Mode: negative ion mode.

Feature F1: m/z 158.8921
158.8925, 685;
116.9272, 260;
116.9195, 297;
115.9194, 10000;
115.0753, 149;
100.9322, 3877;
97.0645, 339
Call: Reads as inorganic or metal-containing ion. The spectrum may be mixed. Elutes at 36.1 min. Collision energy 21.5.

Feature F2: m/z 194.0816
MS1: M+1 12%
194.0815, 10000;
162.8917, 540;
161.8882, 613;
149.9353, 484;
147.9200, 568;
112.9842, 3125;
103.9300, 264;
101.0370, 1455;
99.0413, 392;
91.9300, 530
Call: Reads as inorganic or metal-containing ion. A better scan would help confirm this. Elutes at 36.1 min. Collision energy 21.5.

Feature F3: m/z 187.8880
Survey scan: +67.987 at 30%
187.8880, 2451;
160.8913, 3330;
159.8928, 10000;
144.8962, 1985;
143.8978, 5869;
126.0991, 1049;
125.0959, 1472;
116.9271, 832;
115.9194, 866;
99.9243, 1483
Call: Reads as inorganic or metal-containing ion. Elutes at 36.1 min. Collision energy 21.5.

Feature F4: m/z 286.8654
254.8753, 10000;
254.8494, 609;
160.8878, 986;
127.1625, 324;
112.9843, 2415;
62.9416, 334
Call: Reads as inorganic or metal-containing ion. A better scan would help confirm this. Elutes at 36.1 min. Collision energy 21.5.

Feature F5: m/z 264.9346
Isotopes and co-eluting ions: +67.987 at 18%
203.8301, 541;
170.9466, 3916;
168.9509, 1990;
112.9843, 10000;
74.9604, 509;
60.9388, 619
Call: Reads as inorganic or metal-containing ion. Elutes at 36.2 min. Collision energy 21.5.

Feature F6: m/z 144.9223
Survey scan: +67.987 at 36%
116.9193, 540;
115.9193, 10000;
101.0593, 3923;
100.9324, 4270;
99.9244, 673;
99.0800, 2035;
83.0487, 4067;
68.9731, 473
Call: Reads as inorganic or metal-containing ion. Elutes at 36.2 min. Collision energy 21.5.

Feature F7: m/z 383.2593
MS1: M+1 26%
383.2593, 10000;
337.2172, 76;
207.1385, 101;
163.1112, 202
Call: Mass differences fit C2H6O to 337.2172. Fragment formulas: 337.2172 C23H29O2-, 207.1385 C13H19O2-. C25H35O3-; most likely C25H36O3 as [M-H]-. No structure assigned. Elutes at 36.2 min. Collision energy 21.5.

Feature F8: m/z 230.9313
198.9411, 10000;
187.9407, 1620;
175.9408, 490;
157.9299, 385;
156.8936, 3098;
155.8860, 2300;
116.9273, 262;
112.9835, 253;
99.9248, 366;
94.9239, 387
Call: Reads as inorganic or metal-containing ion. Elutes at 36.2 min. Collision energy 21.5.

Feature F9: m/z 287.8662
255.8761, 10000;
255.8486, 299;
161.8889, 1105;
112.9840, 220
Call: Reads as inorganic or metal-containing ion. A better scan would help confirm this. Elutes at 36.2 min. Collision energy 21.5.

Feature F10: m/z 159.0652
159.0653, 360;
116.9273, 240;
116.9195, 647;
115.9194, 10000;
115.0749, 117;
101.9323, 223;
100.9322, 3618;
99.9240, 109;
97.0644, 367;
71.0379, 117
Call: Reads as inorganic or metal-containing ion. The spectrum may be mixed. Elutes at 36.2 min. Collision energy 21.5.

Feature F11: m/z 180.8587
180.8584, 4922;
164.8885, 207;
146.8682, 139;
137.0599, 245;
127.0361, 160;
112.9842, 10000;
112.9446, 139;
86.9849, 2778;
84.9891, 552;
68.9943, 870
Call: Reads as inorganic or metal-containing ion. The spectrum may be mixed. Elutes at 36.2 min. Collision energy 21.5.

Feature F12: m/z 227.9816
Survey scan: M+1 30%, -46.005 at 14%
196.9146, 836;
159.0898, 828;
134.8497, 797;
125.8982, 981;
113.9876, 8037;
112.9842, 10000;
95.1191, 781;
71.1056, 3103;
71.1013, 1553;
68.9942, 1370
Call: Reads as inorganic or metal-containing ion. Elutes at 36.2 min. Collision energy 21.5.

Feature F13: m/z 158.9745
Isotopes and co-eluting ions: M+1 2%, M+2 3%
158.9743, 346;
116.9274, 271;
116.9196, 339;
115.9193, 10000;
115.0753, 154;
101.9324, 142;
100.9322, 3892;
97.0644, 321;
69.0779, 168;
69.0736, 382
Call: Reads as inorganic or metal-containing ion. Elutes at 36.2 min. Collision energy 21.5.

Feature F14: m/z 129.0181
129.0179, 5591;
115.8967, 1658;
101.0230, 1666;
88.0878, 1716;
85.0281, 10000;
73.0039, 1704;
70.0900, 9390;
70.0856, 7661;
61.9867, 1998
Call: Reads as inorganic or metal-containing ion. A better scan would help confirm this. The spectrum may be mixed. Elutes at 36.2 min. Collision energy 21.5.

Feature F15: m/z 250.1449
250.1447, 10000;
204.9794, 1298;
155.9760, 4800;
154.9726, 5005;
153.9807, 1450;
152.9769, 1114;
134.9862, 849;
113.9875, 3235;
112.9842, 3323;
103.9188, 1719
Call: Reads as inorganic or metal-containing ion. The spectrum may be mixed. Elutes at 36.2 min. Collision energy 21.5.

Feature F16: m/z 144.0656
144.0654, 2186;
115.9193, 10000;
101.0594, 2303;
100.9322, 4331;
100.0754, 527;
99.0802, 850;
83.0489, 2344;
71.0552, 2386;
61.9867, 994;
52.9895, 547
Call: Reads as inorganic or metal-containing ion. Elutes at 36.2 min. Collision energy 21.5.

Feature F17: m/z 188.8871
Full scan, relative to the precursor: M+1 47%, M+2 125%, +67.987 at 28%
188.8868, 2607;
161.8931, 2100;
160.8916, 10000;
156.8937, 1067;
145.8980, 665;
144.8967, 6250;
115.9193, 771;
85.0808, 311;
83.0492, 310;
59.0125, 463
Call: Reads as inorganic or metal-containing ion. Elutes at 36.2 min. Collision energy 21.5.

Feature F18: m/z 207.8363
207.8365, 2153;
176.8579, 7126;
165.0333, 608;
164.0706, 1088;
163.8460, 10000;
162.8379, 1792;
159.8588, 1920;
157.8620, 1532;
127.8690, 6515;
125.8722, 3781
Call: Reads as inorganic or metal-containing ion. The spectrum may be mixed. Elutes at 36.2 min. Collision energy 21.5.

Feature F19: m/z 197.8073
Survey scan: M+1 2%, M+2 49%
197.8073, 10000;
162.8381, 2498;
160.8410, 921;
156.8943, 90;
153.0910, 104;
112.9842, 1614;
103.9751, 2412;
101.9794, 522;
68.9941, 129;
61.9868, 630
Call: Reads as inorganic or metal-containing ion. Elutes at 36.2 min. Collision energy 21.5.

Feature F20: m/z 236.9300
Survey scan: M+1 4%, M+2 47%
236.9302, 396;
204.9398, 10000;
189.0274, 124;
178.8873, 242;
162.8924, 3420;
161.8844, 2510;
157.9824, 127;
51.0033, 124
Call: Reads as inorganic or metal-containing ion. Elutes at 36.2 min. Collision energy 21.5.

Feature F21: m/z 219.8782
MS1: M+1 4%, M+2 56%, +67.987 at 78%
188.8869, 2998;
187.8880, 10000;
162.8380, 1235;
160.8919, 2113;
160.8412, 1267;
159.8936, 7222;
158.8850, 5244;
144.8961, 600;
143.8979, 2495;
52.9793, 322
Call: Reads as inorganic or metal-containing ion. Elutes at 36.2 min. Collision energy 21.5.

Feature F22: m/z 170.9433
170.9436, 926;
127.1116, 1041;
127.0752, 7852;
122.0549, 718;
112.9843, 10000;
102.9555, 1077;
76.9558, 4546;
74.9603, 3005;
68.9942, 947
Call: Reads as inorganic or metal-containing ion. The spectrum may be mixed. Elutes at 36.2 min. Collision energy 21.5.

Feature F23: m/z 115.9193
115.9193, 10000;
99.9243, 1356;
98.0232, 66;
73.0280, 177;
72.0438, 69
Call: Reads as inorganic or metal-containing ion. Elutes at 36.2 min. Collision energy 21.5.

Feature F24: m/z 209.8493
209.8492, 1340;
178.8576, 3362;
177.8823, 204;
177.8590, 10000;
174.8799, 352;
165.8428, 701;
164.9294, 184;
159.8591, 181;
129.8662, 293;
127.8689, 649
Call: Reads as inorganic or metal-containing ion. Elutes at 36.2 min. Collision energy 21.5.

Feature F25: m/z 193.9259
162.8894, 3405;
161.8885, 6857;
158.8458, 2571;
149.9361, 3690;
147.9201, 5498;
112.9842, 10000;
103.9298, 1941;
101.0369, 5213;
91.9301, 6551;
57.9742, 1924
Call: Reads as inorganic or metal-containing ion. The spectrum may be mixed. Elutes at 36.3 min. Collision energy 21.5.

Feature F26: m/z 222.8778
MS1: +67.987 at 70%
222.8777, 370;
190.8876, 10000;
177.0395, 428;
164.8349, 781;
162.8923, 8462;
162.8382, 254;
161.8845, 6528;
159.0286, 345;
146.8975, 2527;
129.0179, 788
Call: Reads as inorganic or metal-containing ion. Elutes at 36.3 min. Collision energy 21.5.

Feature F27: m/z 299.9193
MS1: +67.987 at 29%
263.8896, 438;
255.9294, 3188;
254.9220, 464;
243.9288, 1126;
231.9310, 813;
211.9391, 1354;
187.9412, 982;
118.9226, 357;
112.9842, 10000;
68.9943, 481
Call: Reads as inorganic or metal-containing ion. Elutes at 36.3 min. Collision energy 21.5.

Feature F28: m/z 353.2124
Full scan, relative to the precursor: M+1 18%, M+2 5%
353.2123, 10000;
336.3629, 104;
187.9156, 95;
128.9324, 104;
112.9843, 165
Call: Tentative composition C23H29O3-. A better scan would help confirm this. Elutes at 36.3 min. Collision energy 21.5.

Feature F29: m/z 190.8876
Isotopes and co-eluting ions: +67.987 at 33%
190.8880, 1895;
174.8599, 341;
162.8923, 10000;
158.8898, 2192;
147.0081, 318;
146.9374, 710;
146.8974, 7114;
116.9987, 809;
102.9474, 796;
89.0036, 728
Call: Reads as inorganic or metal-containing ion. Elutes at 36.3 min. Collision energy 21.5.

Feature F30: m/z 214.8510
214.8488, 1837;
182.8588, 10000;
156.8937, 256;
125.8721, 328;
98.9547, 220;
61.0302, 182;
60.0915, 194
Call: Reads as inorganic or metal-containing ion. A better scan would help confirm this. The spectrum may be mixed. Elutes at 36.3 min. Collision energy 21.5.

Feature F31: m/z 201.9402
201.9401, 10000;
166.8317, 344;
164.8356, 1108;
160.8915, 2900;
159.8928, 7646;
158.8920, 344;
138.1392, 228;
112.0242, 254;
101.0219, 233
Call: Reads as inorganic or metal-containing ion. Elutes at 36.3 min. Collision energy 21.5.

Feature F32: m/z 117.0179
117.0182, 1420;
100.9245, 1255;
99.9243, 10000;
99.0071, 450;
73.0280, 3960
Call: Reads as inorganic or metal-containing ion. The spectrum may be mixed. Elutes at 36.3 min. Collision energy 21.5.

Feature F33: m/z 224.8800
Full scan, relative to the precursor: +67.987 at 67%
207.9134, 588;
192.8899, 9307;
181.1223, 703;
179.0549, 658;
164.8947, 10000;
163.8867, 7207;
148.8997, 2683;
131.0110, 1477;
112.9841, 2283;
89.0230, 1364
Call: Reads as inorganic or metal-containing ion. Elutes at 36.3 min. Collision energy 21.5.

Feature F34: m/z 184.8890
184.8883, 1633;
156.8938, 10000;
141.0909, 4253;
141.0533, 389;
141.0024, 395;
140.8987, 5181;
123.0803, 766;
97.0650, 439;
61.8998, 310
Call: Mass differences fit CO to 156.8938, CO2 to 140.8987. No confident formula. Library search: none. The spectrum may be mixed. Elutes at 36.3 min. Collision energy 21.5.

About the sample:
Species: Solanum lycopersicum
Mass spectrometer: Thermo Q Exactive Plus Orbitrap
Study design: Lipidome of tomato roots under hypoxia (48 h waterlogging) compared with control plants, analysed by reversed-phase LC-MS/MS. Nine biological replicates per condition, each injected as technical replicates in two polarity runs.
Material: roots
Treatment: hypoxia (48 h waterlogging)
Extract: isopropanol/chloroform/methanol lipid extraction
Method: C30 reversed phase, negative mode
Strain: Moneymaker
Project: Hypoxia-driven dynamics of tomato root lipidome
